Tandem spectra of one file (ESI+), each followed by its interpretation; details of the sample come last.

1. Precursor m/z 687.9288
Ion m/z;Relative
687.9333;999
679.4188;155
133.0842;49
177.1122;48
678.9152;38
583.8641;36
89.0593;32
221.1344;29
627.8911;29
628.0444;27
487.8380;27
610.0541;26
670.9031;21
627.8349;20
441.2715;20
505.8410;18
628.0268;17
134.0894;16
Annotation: Neutral losses: NH3 to 670.9031. Small ions: 89.0593 C4H9O2+. Possible markers: 89.0593 (polyethylene glycol unit). No formula scored well. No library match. tR 1063 s.

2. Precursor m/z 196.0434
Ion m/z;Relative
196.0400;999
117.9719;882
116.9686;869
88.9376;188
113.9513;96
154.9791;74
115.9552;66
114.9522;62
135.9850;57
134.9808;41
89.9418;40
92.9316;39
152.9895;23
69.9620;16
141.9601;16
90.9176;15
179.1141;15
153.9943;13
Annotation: Likely inorganic or metal-containing ion. (p = 0.80). tR 669 s.

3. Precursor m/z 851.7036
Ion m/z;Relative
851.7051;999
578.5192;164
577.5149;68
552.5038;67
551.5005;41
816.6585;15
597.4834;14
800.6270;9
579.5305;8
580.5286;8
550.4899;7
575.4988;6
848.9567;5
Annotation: Ion formula probably C53H96NaO6+. Another ion of the same compound would help confirm this. tR 816 s.

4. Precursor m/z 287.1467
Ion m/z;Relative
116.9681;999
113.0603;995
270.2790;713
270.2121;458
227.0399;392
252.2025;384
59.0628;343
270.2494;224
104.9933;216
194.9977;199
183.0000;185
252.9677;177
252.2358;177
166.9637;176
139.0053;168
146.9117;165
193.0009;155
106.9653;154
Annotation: No formula scored well. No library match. tR 838 s.

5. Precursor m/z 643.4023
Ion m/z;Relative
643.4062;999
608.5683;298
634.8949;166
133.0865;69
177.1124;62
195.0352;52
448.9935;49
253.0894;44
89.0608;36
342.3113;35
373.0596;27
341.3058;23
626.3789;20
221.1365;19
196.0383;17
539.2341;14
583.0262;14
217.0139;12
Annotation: Small ions: 133.0865 C6H13O3+, 89.0608 C4H9O2+. Possible markers: 133.0865 (polyethylene glycol unit). No formula scored well. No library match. tR 1026 s.

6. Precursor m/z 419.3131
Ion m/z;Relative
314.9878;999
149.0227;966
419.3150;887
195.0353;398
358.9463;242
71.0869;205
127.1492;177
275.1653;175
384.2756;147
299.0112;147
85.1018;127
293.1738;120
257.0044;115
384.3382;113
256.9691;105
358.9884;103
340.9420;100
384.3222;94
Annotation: Ion formula C26H43O4+; adduct and structure open. tR 1009 s.

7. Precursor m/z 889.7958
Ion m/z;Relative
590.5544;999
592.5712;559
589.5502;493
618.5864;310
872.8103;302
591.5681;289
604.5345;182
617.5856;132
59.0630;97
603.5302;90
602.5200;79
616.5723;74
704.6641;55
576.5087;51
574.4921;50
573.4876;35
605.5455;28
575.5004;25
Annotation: Ion formula probably C56H106NO6+. What was isolated is the M+1 isotope of that ion. (p = 0.52). tR 665 s.

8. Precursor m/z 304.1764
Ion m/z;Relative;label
113.0602;999;C6H9O2+
304.1762;171;C14H26NO6+ precursor
287.1490;137;C14H23O6+
69.0353;72;
262.9816;34;
183.9534;24;
199.1690;21;
111.1171;20;
244.0090;17;
98.9763;13;
69.0715;12;
Annotation: Tentatively C=C(C)C(=O)OCCOCCOCCOC(=O)C(=C)C or a related isomer (C14H22O6, [M+NH4]+). Likely class: Carboxylic acids and derivatives. (p = 0.52). tR 961 s.
Candidates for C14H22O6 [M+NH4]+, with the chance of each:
- 0.47 C=C(C)C(=O)OCCOCCOCCOC(=O)C(=C)C
- 0.53 none of these

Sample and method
Species: Mus musculus
Time: 36 weeks of age
Material: sciatic nerve
Treatment: control diet
Strain: BTBR
Genotype: wild type
Method: QTOF positive mode
Dataset: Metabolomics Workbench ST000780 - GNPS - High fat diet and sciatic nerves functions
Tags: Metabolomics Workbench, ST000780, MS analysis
